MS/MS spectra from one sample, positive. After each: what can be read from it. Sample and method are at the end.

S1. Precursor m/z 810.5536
85.101[16] = C6H13+, 87.044[31] = C4H7O2+
89.059[100] = C4H9O2+, 121.064[4] = C8H9O+
131.070[6] = C6H11O3+, 133.085[60] = C6H13O3+
147.080[14] = C10H11O+, 177.111[18] = C8H17O4+
247.204[18] = C17H27O+, 291.230[21] = C19H31O2+
Call: [M+NH4]+ of C41H76O14; a weak lead is CCCCCCCCCc1ccc(OCCOCCOCCOCCOCCOCCOCCOCCOCCOCCOCCOCCOCCO)cc1 or something close to it. Confidence 0.52. RT 634 s.
Chance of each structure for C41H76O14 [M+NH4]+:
CCCCCCCCCc1ccc(OCCOCCOCCOCCOCCOCCOCCOCCOCCOCCOCCOCCOCCO)cc1 (23%)
CCCCCCC(C)(C)c1ccc(OCCOCCOCCOCCOCCOCCOCCOCCOCCOCCOCCOCCOCCO)cc1 (5%)
CCC(C)CCC(CC)c1ccc(OCCOCCOCCOCCOCCOCCOCCOCCOCCOCCOCCOCCOCCO)cc1 (5%)
CCCCCC(C)(CC)c1ccc(OCCOCCOCCOCCOCCOCCOCCOCCOCCOCCOCCOCCOCCO)cc1 (3%)
none of these (64%)

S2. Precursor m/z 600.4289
83.085[4] = C6H11+, 85.101[20] = C6H13+
87.044[3], 89.059[21] = C4H9O2+
117.054[100] = C5H9O3+, 117.091[3]
133.085[10] = C6H13O3+, 161.080[9] = C7H13O4+
177.112[4] = C8H17O4+, 600.429[12] = precursor
Call: [M+NH4]+ of C29H58O11; a weak lead is CCCCCCCCCCOCCOCCOCCOCCOCCOCCOCCOCCOCC(=O)OC or something close to it. Likely class: Carboxylic acids and derivatives. Confidence 0.65. RT 628 s.
Chance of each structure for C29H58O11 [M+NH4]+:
CCCCCCCCCCOCCOCCOCCOCCOCCOCCOCCOCCOCC(=O)OC (65%)
none of these (35%)

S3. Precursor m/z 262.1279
116.052[51] = C5H10NS+, 172.115[100] = C9H18NS+ (C3H6OS lost)
174.127[2], 205.096[3]
206.104[2], 244.120[1]
262.130[44] = precursor
Call: Tentative composition C12H24NOS2+. Confidence 0.59. RT 624 s.
Chance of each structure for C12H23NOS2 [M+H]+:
CCCCN(CCCC)C(=S)SCC(C)=O (in silico) (11%)
none of these (89%)

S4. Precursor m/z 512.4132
85.101[28] = C6H13+, 89.059[100] = C4H9O2+
111.116[7] = C8H15+, 117.054[18] = C5H9O3+
117.090[5] = C6H13O2+, 133.085[72] = C6H13O3+
177.111[23] = C8H17O4+, 301.272[6]
327.200[17] = C14H31O8+, 495.387[23] = C26H55O8+ (NH3 lost)
Call: [M+NH4]+ of C26H54O8; probably Dodecylheptaglycol, CCCCCCCCCCCCOCCOCCOCCOCCOCCOCCOCCO or a near isomer. Likely class: Organooxygen compounds. Confidence 0.70. RT 636 s.
Chance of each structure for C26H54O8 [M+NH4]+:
Dodecylheptaglycol, CCCCCCCCCCCCOCCOCCOCCOCCOCCOCCOCCO (70%)
none of these (30%)

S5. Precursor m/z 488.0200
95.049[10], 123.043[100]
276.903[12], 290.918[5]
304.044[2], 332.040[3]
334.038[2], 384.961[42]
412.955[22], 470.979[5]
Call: Fragments with one fitting formula: 123.043 C7H7O2+, 95.049 C6H7O+. RT 636 s.

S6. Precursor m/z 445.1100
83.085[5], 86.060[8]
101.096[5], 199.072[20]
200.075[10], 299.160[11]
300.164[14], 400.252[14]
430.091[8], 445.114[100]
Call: Fragments with one fitting formula: 101.096 C6H13O+, 86.060 C4H8NO+, 83.085 C6H11+. RT 624 s.

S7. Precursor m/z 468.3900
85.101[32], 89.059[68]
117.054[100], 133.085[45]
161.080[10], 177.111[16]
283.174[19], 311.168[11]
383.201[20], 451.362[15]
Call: Fragments with one fitting formula: 161.080 C7H13O4+, 133.085 C6H13O3+, 117.054 C5H9O3+, 89.059 C4H9O2+, 85.101 C6H13+. Possible markers: 133.085 (polyethylene glycol unit), 89.059 (polyethylene glycol unit). RT 634 s.

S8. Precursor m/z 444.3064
83.085[19] = C6H11+, 95.085[6] = C7H11+
98.984[7] = H4O4P+, 101.096[23] = C6H13O+
109.101[5] = C8H13+, 143.009[7] = C2H8O5P+
199.072[100] = C6H16O5P+, 299.128[6]
299.160[96] = C12H28O6P+, 399.249[55] = C18H40O7P+ (C2H7N lost)
Call: Likely formula C20H43O7P ([M+NH4]+, ion C20H47NO7P+). Confidence 0.83. RT 626 s.
Chance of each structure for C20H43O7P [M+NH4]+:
CCCCCCOCCOP(=O)(OCCOCCCC)OCCOCCCC (in silico) (10%)
none of these (90%)

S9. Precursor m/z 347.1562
91.054[100] = C7H7+, 125.096[11]
153.090[10], 174.127[88] = C12H16N+
181.100[10] = C14H13+, 198.127[32] = C14H16N+
287.200[18], 315.195[14]
316.986[11], 347.156[17] = precursor
Call: Likely formula C22H22N2S ([M+H]+, ion C22H23N2S+). Likely class: Benzene and substituted derivatives. A better scan would help confirm this. Confidence 0.88. RT 626 s.
Chance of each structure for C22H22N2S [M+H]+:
1,1,3-tribenzylthiourea, S=C(NCc1ccccc1)N(Cc1ccccc1)Cc1ccccc1 (21%)
none of these (79%)

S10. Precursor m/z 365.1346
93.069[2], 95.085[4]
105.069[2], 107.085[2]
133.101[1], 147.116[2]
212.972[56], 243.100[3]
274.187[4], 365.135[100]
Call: Composition C20H22NaO5+; not identified further. This ion alone may not settle the call. RT 627 s.

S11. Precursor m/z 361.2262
134.096[5] = C9H12N+, 188.106[9] = C12H14NO+
264.137[4] = C18H18NO+ (C6H11N lost), 268.168[4] = C18H22NO+ (C6H7N lost)
275.116[7] = C18H15N2O+ (C6H14 lost), 288.136[21] = C20H18NO+ (C4H11N lost)
290.140[6], 303.148[10] = C20H19N2O+ (C4H10 lost)
305.163[100] = C20H21N2O+ (C4H8 lost), 361.226[85] = precursor
Call: Tentative composition C24H29N2O+. This ion alone may not settle the call. Confidence 0.70. RT 633 s.

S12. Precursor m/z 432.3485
81.070[43] = C6H9+, 83.085[39] = C6H11+
95.085[60] = C7H11+, 97.101[33] = C7H13+
109.101[34] = C8H13+, 301.287[26] = C22H37+
319.298[68] = C22H39O+, 336.325[100] = C22H42NO+ (C2H8O2S lost)
368.351[49] = C23H46NO2+ (CH4OS lost), 432.351[72] = precursor
Call: Tentative composition C24H50NO3S+. Confidence 0.76. RT 641 s.

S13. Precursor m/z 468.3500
85.101[31] = C6H13+, 89.059[100] = C4H9O2+
97.101[7] = C7H13+, 99.116[5] = C7H15+
111.116[6] = C8H15+, 117.054[21] = C5H9O3+
133.085[70] = C6H13O3+, 177.111[22] = C8H17O4+
283.174[29] = C12H27O7+, 451.361[30]
Call: Likely formula C23H46O8 ([M+NH4]+, ion C23H50NO8+). Confidence 0.83. RT 637 s.
Chance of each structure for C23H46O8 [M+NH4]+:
CCCCCCCCCCOCCOCCOCCOCCOCCOCC(=O)OC (16%)
none of these (84%)

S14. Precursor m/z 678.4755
85.101[16] = C6H13+, 87.044[18] = C4H7O2+
89.059[100] = C4H9O2+, 121.064[18] = C8H9O+
133.085[70] = C6H13O3+, 147.080[12] = C10H11O+
174.127[17] = C12H16N+, 177.112[22] = C8H17O4+
247.204[22] = C17H27O+, 291.230[33] = C19H31O2+
Call: [M+NH4]+ of C35H64O11; a weak lead is CCCCCCCCCc1ccc(OCCOCCOCCOCCOCCOCCOCCOCCOCCOCCO)cc1 or something close to it. Likely class: Phenol ethers. Confidence 0.52. RT 638 s.
Chance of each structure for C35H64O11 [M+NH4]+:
CCCCCCCCCc1ccc(OCCOCCOCCOCCOCCOCCOCCOCCOCCOCCO)cc1 (18%)
CCCCCCC(C)(C)c1ccc(OCCOCCOCCOCCOCCOCCOCCOCCOCCOCCO)cc1 (14%)
CC(C)CC(C)CC(C)c1ccc(OCCOCCOCCOCCOCCOCCOCCOCCOCCOCCO)cc1 (6%)
none of these (62%)

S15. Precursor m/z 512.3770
83.085[5] = C6H11+, 85.101[22] = C6H13+
89.059[28] = C4H9O2+, 117.054[100] = C5H9O3+
133.085[20] = C6H13O3+, 161.080[11] = C7H13O4+
177.111[6] = C8H17O4+, 355.195[5] = C15H31O9+
495.398[3], 512.377[10] = precursor
Call: [M+NH4]+ of C25H50O9; probably CCCCCCCCCCOCCOCCOCCOCCOCCOCCOCC(=O)OC or a near isomer. Likely class: Carboxylic acids and derivatives. Confidence 0.74. RT 632 s.
Chance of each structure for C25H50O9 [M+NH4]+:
CCCCCCCCCCOCCOCCOCCOCCOCCOCCOCC(=O)OC (74%)
none of these (26%)

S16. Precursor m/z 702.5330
85.101[25] = C6H13+, 87.044[10] = C4H7O2+
89.059[100] = C4H9O2+, 111.116[4]
117.090[10] = C6H13O2+, 133.085[65] = C6H13O3+
177.111[18] = C8H17O4+, 221.137[4]
685.507[4] = C35H73O12+ (NH3 lost), 702.532[4] = precursor
Call: Likely formula C35H72O12 ([M+NH4]+, ion C35H76NO12+). Likely class: Organooxygen compounds. Confidence 0.80. RT 645 s.
Chance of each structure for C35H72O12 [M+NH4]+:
CCCCCCCCCCCCCOCCOCCOCCOCCOCCOCCOCCOCCOCCOCCOCCO (47%)
CC(C)CCCCCCCCCCOCCOCCOCCOCCOCCOCCOCCOCCOCCOCCOCCO (4%)
none of these (49%)

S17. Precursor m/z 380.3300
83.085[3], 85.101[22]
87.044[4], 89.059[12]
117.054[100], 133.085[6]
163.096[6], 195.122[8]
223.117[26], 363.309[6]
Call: Fragments with one fitting formula: 163.096 C7H15O4+, 133.085 C6H13O3+, 117.054 C5H9O3+, 89.059 C4H9O2+, 85.101 C6H13+. RT 637 s.

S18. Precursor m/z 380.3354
85.101[34] = C6H13+, 89.059[100]
117.054[88] = C5H9O3+, 133.085[56]
177.112[12], 195.122[74] = C8H19O5+
223.117[32], 228.195[14]
363.309[58] = C20H43O5+ (NH3 lost), 380.330[47]
Call: [M+NH4]+ of C20H42O5; a weak lead is 3,6,9,12-Tetraoxatetracosan-1-ol, CCCCCCCCCCCCOCCOCCOCCOCCO or something close to it. Likely class: Organooxygen compounds. Confidence 0.69. RT 644 s.
Chance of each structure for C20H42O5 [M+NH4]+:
3,6,9,12-Tetraoxatetracosan-1-ol, CCCCCCCCCCCCOCCOCCOCCOCCO (69%)
2-[2-[2-[2-(3-methylundecoxy)ethoxy]ethoxy]ethoxy]ethanol, CCCCCCCCC(C)CCOCCOCCOCCOCCO (3%)
none of these (28%)

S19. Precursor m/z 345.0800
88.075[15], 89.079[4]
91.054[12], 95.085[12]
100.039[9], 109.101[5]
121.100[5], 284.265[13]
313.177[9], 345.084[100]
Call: Fragments with one fitting formula: 121.100 C9H13+, 109.101 C8H13+, 100.039 C4H6NO2+, 95.085 C7H11+, 91.054 C7H7+, 88.075 C4H10NO+. Possible markers: 91.054 (benzyl or tropylium). RT 644 s.

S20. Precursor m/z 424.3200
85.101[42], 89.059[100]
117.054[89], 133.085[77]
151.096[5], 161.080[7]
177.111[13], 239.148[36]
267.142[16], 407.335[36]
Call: Fragments with one fitting formula: 161.080 C7H13O4+, 151.096 C6H15O4+, 133.085 C6H13O3+, 117.054 C5H9O3+, 89.059 C4H9O2+, 85.101 C6H13+. Possible markers: 133.085 (polyethylene glycol unit), 89.059 (polyethylene glycol unit). RT 637 s.

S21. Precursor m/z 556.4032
83.085[5] = C6H11+, 85.101[27] = C6H13+
89.059[35] = C4H9O2+, 117.054[100] = C5H9O3+
117.091[5] = C6H13O2+, 133.085[25] = C6H13O3+
161.080[10] = C7H13O4+, 177.112[9] = C8H17O4+
539.413[4], 556.406[9] = precursor
Call: [M+NH4]+ of C27H54O10; a weak lead is CCCCCCCCCCOCCOCCOCCOCCOCCOCCOCCOCC(=O)OC or something close to it. Likely class: Carboxylic acids and derivatives. Confidence 0.60. RT 630 s.
Chance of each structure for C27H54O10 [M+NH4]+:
CCCCCCCCCCOCCOCCOCCOCCOCCOCCOCCOCC(=O)OC (60%)
none of these (40%)

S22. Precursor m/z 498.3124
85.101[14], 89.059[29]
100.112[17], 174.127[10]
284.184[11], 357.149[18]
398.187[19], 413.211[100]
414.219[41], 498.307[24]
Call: Fragments with one fitting formula: 174.127 C12H16N+, 100.112 C6H14N+, 89.059 C4H9O2+, 85.101 C6H13+. Possible markers: 89.059 (polyethylene glycol unit). RT 629 s.

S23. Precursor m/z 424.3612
85.101[44] = C6H13+, 89.059[100]
99.116[6] = C7H15+, 117.054[95] = C5H9O3+
133.085[79], 161.080[7] = C7H13O4+
177.111[15], 239.148[37] = C10H23O6+
267.142[15], 407.335[39] = C22H47O6+ (NH3 lost)
Call: [M+NH4]+ of C22H46O6; probably Laureth-5, CCCCCCCCCCCCOCCOCCOCCOCCOCCO or a near isomer. Likely class: Organooxygen compounds. Confidence 0.90. RT 638 s.
Chance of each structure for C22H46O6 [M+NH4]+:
Laureth-5, CCCCCCCCCCCCOCCOCCOCCOCCOCCO (48%)
CCCCCCCC(C)CCCOCCOCCOCCOCCOCCO (4%)
CCCCCCC(C)CCCCOCCOCCOCCOCCOCCO (3%)
none of these (45%)

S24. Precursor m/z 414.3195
85.101[20] = C6H13+, 89.059[46]
93.069[8] = C7H9+, 121.064[64] = C8H9O+
133.085[26], 165.090[44] = C10H13O2+
177.111[6], 209.116[12] = C12H17O3+
271.153[100] = C14H23O5+, 397.293[8] = C23H41O5+ (NH3 lost)
Call: Likely formula C23H40O5 ([M+NH4]+, ion C23H44NO5+). Confidence 1.00. RT 641 s.
Chance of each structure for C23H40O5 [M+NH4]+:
CCCCCCC(C)(C)c1ccc(OCCOCCOCCOCCO)cc1 (30%)
none of these (70%)

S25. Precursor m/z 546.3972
85.101[21] = C6H13+, 89.059[100]
121.064[41] = C8H9O+, 133.085[74]
165.090[25] = C10H13O2+, 177.112[20]
247.205[18] = C17H27O+, 291.230[38] = C19H31O2+
403.231[17] = C20H35O8+, 529.373[15] = C29H53O8+ (NH3 lost)
Call: [M+NH4]+ of C29H52O8; a weak lead is CCCCCCCCCc1ccc(OCCOCCOCCOCCOCCOCCOCCO)cc1 or something close to it. Likely class: Benzene and substituted derivatives. Confidence 0.52. RT 641 s.
Chance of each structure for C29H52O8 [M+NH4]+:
CCCCCCCCCc1ccc(OCCOCCOCCOCCOCCOCCOCCO)cc1 (22%)
CCCCCCC(C)(C)c1ccc(OCCOCCOCCOCCOCCOCCOCCO)cc1 (18%)
none of these (60%)

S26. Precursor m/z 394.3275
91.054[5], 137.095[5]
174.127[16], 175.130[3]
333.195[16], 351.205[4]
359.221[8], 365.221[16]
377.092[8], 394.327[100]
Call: Tentative composition C22H45NNaO3+. This ion alone may not settle the call. RT 629 s.

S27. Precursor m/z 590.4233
85.101[22] = C6H13+, 89.059[100]
91.054[22] = C7H7+, 121.064[37] = C8H9O+
133.085[66], 149.096[21] = C10H13O+
165.090[17] = C10H13O2+, 247.205[17] = C17H27O+
291.230[42] = C19H31O2+, 590.422[17] = precursor
Call: [M+NH4]+ of C31H56O9; a weak lead is CCCCCCCCCc1ccc(OCCOCCOCCOCCOCCOCCOCCOCCO)cc1 or something close to it. Likely class: Phenol ethers. Confidence 0.52. RT 641 s.
Chance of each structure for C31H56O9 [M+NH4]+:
CCCCCCCCCc1ccc(OCCOCCOCCOCCOCCOCCOCCOCCO)cc1 (30%)
CCCCCCC(C)(C)c1ccc(OCCOCCOCCOCCOCCOCCOCCOCCO)cc1 (20%)
none of these (50%)

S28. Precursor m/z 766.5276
85.101[11] = C6H13+, 87.044[28] = C4H7O2+
89.059[100] = C4H9O2+, 121.064[20] = C8H9O+
133.085[72] = C6H13O3+, 135.080[10] = C9H11O+
147.080[11] = C10H11O+, 149.096[10] = C10H13O+
177.111[10] = C8H17O4+, 291.230[26] = C19H31O2+
Call: [M+NH4]+ of C39H72O13; a weak lead is CCCCCCCCCc1ccc(OCCOCCOCCOCCOCCOCCOCCOCCOCCOCCOCCOCCO)cc1 or something close to it. Confidence 0.52. RT 636 s.
Chance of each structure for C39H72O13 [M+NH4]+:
CCCCCCCCCc1ccc(OCCOCCOCCOCCOCCOCCOCCOCCOCCOCCOCCOCCO)cc1 (33%)
CCCCCCC(C)(C)c1ccc(OCCOCCOCCOCCOCCOCCOCCOCCOCCOCCOCCOCCO)cc1 (4%)
none of these (63%)

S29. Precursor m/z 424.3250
83.085[6] = C6H11+, 85.101[26] = C6H13+
89.059[12] = C4H9O2+, 103.075[4] = C5H11O2+
117.054[100] = C5H9O3+, 133.085[12] = C6H13O3+
161.080[9] = C7H13O4+, 267.142[14] = C11H23O7+
383.202[19], 424.325[4] = precursor
Call: [M+NH4]+ of C21H42O7; probably CCCCCCCCCCOCCOCCOCCOCCOCC(=O)OC or a near isomer. Likely class: Carboxylic acids and derivatives. Confidence 0.72. RT 632 s.
Chance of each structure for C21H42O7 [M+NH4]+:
CCCCCCCCCCOCCOCCOCCOCCOCC(=O)OC (72%)
none of these (28%)

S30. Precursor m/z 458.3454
85.101[22] = C6H13+, 89.059[86]
121.064[86] = C8H9O+, 133.085[66]
165.090[51] = C10H13O2+, 209.116[23] = C12H17O3+
247.205[15] = C17H27O+, 291.231[24]
315.179[100] = C16H27O6+, 441.319[34] = C25H45O6+ (NH3 lost)
Call: [M+NH4]+ of C25H44O6; a weak lead is CCCCCCCCCc1ccc(OCCOCCOCCOCCOCCO)cc1 or something close to it. Likely class: Benzene and substituted derivatives. Confidence 0.51. RT 643 s.
Chance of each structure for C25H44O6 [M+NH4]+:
CCCCCCC(C)(C)c1ccc(OCCOCCOCCOCCOCCO)cc1 (28%)
CCCCCCCCCc1ccc(OCCOCCOCCOCCOCCO)cc1 (14%)
none of these (58%)

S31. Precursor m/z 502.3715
85.101[24] = C6H13+, 89.059[100]
121.064[59] = C8H9O+, 133.085[69]
165.090[45] = C10H13O2+, 177.112[19]
247.205[25] = C17H27O+, 291.230[39]
359.205[49] = C18H31O7+, 485.346[26] = C27H49O7+ (NH3 lost)
Call: [M+NH4]+ of C27H48O7; a weak lead is CCCCCCCCCc1ccc(OCCOCCOCCOCCOCCOCCO)cc1 or something close to it. Likely class: Benzene and substituted derivatives. Confidence 0.51. RT 640 s.
Chance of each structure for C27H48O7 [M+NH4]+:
CCCCCCC(C)(C)c1ccc(OCCOCCOCCOCCOCCOCCO)cc1 (21%)
CCCCCCCCCc1ccc(OCCOCCOCCOCCOCCOCCO)cc1 (14%)
none of these (65%)

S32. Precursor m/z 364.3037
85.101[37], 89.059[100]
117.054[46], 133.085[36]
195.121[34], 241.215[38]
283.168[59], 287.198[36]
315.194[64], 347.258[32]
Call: Fragments with one fitting formula: 133.085 C6H13O3+, 117.054 C5H9O3+, 89.059 C4H9O2+, 85.101 C6H13+. Possible markers: 133.085 (polyethylene glycol unit), 89.059 (polyethylene glycol unit). RT 639 s.

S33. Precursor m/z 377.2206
81.070[1], 91.054[38] = C7H7+
95.085[2], 119.085[2]
121.101[2], 123.026[2]
132.080[5] = C9H10N+, 152.982[15]
174.127[100] = C12H16N+, 272.054[5]
Call: Likely formula C24H28N2O2 ([M+H]+, ion C24H29N2O2+). Confidence 0.77. RT 625 s.
Chance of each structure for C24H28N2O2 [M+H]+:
CCCNC(=O)C1c2ccccc2C(=O)N(Cc2ccccc2)C12CCCC2 (23%)
CC(C)NC(=O)C1c2ccccc2C(=O)N(Cc2ccccc2)C12CCCC2 (22%)
none of these (55%)

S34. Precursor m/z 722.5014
85.101[16] = C6H13+, 87.044[23] = C4H7O2+
89.059[100] = C4H9O2+, 121.064[18] = C8H9O+
131.070[8] = C6H11O3+, 133.085[66] = C6H13O3+
147.080[13] = C10H11O+, 177.112[16] = C8H17O4+
247.204[20] = C17H27O+, 291.230[29] = C19H31O2+
Call: [M+NH4]+ of C37H68O12; a weak lead is CCCCCCCCCc1ccc(OCCOCCOCCOCCOCCOCCOCCOCCOCCOCCOCCO)cc1 or something close to it. Likely class: Phenol ethers. Confidence 0.52. RT 637 s.
Chance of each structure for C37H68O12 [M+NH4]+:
CCCCCCCCCc1ccc(OCCOCCOCCOCCOCCOCCOCCOCCOCCOCCOCCO)cc1 (37%)
CCCCCCC(C)(C)c1ccc(OCCOCCOCCOCCOCCOCCOCCOCCOCCOCCOCCO)cc1 (11%)
CCC(C)CCC(CC)c1ccc(OCCOCCOCCOCCOCCOCCOCCOCCOCCOCCOCCO)cc1 (6%)
none of these (46%)

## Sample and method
Source given for the study: environmental samples
Mass spectrometer: Q Exactive
Method: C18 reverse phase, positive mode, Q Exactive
Material: soil dissolved organic matter
Extract: solid phase extraction (PPL), methanol
Data set: Soil DOM
Keywords: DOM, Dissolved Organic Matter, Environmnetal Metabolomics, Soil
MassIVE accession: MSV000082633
